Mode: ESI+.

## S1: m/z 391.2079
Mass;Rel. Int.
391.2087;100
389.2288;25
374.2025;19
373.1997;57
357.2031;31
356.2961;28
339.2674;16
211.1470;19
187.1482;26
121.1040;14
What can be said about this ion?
Neutral losses: H2O to 373.1997, C6H12O6 to 211.1470. Assigned ions: 373.1997 C20H30NaO5+, 187.1482 C14H19+. Best ion formula, uncertain: C20H32NaO6+. RT 5.2 min.

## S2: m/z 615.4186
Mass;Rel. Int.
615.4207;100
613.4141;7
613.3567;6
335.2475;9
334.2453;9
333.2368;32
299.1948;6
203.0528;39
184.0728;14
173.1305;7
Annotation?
Not annotated. RT 7.2 min.

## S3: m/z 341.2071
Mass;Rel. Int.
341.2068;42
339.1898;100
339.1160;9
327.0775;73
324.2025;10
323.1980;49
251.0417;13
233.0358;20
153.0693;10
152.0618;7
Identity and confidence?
Neutral losses: H2O to 323.1980. RT 5.9 min.

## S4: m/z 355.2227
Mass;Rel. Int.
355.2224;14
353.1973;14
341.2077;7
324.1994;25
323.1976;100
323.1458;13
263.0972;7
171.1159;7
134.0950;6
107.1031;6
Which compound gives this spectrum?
Neutral losses: CH4O to 323.1976. Best ion formula, uncertain: C21H32NaO3+. (p = 0.57). RT 6.6 min.

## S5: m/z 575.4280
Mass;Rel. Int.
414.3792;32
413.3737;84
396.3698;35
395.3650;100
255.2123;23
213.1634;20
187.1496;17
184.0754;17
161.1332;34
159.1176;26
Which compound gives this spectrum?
Neutral losses: C6H10O5 to 413.3737, C6H12O6 to 395.3650. Peaks explained: 395.3650 C29H47+, 161.1332 C12H17+, 159.1176 C12H15+. Best ion formula, uncertain: C35H59O6+. (p = 0.70). RT 6.7 min.

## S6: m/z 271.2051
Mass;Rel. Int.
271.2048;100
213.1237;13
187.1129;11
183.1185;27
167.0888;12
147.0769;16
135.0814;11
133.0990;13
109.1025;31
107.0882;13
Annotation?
Best ion formula, uncertain: C19H27O+. RT 6.8 min.

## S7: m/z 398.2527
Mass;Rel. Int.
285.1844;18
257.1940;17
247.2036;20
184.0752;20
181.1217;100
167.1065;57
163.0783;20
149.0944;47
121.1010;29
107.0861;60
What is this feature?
Fragment formulas: 181.1217 C11H17O2+, 167.1065 C10H15O2+, 121.1010 C9H13+, 107.0861 C8H11+. Best ion formula, uncertain: C21H36NO6+. (p = 0.74). RT 5.6 min.

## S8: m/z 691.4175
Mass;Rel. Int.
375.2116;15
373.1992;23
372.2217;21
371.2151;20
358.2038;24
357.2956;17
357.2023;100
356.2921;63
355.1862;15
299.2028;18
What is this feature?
Main product ions: 357.2023 C20H30NaO4+, 355.1862 C20H28NaO4+. Best ion formula, uncertain: C40H60NaO8+. (p = 0.54). RT 5.1 min.

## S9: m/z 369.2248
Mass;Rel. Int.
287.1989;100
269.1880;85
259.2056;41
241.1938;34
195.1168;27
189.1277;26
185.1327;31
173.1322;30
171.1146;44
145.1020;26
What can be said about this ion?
Assigned ions: 287.1989 C19H27O2+, 269.1880 C19H25O+, 259.2056 C18H27O+, 241.1938 C18H25+. Best ion formula, uncertain: C20H33O6+. (p = 0.56). RT 5.1 min.

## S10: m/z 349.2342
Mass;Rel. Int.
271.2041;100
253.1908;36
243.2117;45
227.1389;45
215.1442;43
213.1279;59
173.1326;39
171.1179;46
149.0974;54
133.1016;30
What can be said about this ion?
Best ion formula, uncertain: C21H33O4+. A better scan would help confirm this. RT 5.6 min.

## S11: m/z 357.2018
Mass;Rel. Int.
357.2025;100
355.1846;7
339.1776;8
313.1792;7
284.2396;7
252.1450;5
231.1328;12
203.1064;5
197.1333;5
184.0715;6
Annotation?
No confident match or formula. RT 5.6 min.

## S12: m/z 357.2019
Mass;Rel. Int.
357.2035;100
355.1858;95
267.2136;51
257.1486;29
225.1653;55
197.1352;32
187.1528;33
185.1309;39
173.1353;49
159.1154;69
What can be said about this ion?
Best ion formula, uncertain: C20H30NaO4+. RT 4.9 min.

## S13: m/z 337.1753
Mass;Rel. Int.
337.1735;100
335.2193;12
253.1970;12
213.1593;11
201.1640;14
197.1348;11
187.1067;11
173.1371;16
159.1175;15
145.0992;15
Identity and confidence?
Low-mass fragments fit 159.1175 C12H15+. RT 5.8 min.

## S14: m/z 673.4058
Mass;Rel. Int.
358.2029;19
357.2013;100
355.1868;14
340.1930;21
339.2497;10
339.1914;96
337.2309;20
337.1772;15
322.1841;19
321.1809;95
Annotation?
Best ion formula, uncertain: C40H58NaO7+. This ion alone may not settle the call. (p = 0.69). RT 5.7 min.

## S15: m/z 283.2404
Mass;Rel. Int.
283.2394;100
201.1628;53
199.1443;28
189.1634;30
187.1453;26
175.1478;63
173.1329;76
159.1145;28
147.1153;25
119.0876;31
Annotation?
Candidate ion formulas, none certain: C21H31+ 0.36. RT 5.5 min.

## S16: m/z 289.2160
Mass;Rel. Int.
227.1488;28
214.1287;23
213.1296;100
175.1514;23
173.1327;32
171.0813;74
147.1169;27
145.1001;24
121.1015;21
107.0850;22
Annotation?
Fragment formulas: 173.1327 C13H17+, 147.1169 C11H15+, 145.1001 C11H13+, 107.0850 C8H11+. Ion formula C19H29O2+; adduct and structure open. Some main peaks are unassigned, so the spectrum may be mixed. RT 5.5 min.

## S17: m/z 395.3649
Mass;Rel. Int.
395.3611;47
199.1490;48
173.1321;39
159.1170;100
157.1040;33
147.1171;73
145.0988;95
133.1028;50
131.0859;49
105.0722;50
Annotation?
Low-mass fragments fit 159.1170 C12H15+, 147.1171 C11H15+, 131.0859 C10H11+. RT 7.0 min.

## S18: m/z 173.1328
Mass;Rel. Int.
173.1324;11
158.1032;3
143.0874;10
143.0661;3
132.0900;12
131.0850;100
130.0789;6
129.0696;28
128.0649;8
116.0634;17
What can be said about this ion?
Best ion formula, uncertain: C13H17+. Possibly formed in the source. (p = 0.90). RT 6.5 min.

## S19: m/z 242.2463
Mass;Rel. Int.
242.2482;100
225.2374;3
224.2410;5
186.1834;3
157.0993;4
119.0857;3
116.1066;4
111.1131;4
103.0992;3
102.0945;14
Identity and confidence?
Neutral losses: C4H8 to 186.1834. Best ion formula, uncertain: C15H32NO+. A better scan would help confirm this. RT 6.6 min.

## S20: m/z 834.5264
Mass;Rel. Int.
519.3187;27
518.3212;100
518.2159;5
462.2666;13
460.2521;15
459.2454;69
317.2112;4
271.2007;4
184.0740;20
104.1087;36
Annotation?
Assigned ions: 518.2159 C23H37NO10P+, 317.2112 C20H29O3+, 184.0740 C5H15NO4P+. Best ion formula, uncertain: C46H77NO10P+. (p = 0.59). RT 5.9 min.

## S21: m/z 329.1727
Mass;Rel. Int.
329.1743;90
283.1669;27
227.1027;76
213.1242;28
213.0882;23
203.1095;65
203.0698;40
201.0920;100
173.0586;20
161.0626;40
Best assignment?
Neutral losses: CH2O2 to 283.1669. Main product ions: 203.0698 C12H11O3+, 201.0920 C13H13O2+, 173.0586 C11H9O2+. Ion C20H25O4+, likely [M+H]+ of C20H24O4; structure open. Some main peaks are unassigned, so the spectrum may be mixed. RT 5.0 min.

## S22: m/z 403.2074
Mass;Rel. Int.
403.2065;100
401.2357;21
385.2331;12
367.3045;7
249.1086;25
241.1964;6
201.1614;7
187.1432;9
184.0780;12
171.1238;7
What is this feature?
No confident match or formula. RT 5.4 min.

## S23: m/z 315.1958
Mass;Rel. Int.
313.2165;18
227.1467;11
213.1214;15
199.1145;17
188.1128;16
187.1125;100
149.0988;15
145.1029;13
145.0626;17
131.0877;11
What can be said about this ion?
[M+H]+ of C20H26O3; best candidate, uncertain: CC(C)c1ccc2c(c1)C(=O)CC1C(C)(C(=O)O)CCCC21C. Some main peaks are unassigned, so the spectrum may be mixed. RT 6.8 min.

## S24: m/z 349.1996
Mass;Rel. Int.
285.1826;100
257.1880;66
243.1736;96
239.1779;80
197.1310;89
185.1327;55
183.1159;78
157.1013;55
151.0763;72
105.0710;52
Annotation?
Peaks explained: 243.1736 C17H23O+, 239.1779 C18H23+, 197.1310 C15H17+. Ion C20H29O5+, likely [M+H]+ of C20H28O5; structure open. (p = 0.90). RT 4.7 min.

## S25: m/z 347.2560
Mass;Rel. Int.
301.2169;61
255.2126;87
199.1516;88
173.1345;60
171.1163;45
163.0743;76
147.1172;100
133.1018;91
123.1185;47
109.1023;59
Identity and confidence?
Fragment formulas: 301.2169 C20H29O2+, 171.1163 C13H15+, 163.0743 C10H11O2+, 147.1172 C11H15+, 133.1018 C10H13+, 109.1023 C8H13+. Best ion formula, uncertain: C22H35O3+. (p = 0.80). RT 5.7 min.

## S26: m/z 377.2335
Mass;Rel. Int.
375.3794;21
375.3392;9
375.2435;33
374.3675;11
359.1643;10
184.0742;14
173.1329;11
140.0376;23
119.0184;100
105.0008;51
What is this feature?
Best ion formula, uncertain: C19H37O5S+. A better scan would help confirm this. Some main peaks are unassigned, so the spectrum may be mixed. RT 6.6 min.

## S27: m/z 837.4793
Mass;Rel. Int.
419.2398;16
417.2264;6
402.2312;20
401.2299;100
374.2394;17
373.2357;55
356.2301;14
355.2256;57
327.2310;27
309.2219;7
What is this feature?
Best ion formula, uncertain: C48H69O12+. This ion alone may not settle the call. (p = 0.57). RT 5.3 min.

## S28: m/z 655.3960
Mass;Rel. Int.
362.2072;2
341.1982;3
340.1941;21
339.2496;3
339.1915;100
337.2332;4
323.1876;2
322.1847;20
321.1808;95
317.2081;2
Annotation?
Fragments: 339.1915 C20H28NaO3+, 321.1808 C20H26NaO2+. Best ion formula, uncertain: C40H56NaO6+. (p = 0.75). RT 5.7 min.

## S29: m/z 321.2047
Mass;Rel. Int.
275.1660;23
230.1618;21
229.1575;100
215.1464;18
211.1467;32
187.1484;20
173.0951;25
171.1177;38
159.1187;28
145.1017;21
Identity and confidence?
Main product ions: 229.1575 C16H21O+, 171.1177 C13H15+. Ion C19H29O4+, likely [M+H]+ of C19H28O4; structure open. (p = 0.74). RT 4.8 min.

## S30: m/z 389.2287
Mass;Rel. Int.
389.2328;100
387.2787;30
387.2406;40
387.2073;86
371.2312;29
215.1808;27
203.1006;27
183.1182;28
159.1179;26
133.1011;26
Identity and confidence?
Low-mass fragments fit 133.1011 C10H13+. RT 5.1 min.

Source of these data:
Source given for the study: animalia
Instrument: maXis
Preparation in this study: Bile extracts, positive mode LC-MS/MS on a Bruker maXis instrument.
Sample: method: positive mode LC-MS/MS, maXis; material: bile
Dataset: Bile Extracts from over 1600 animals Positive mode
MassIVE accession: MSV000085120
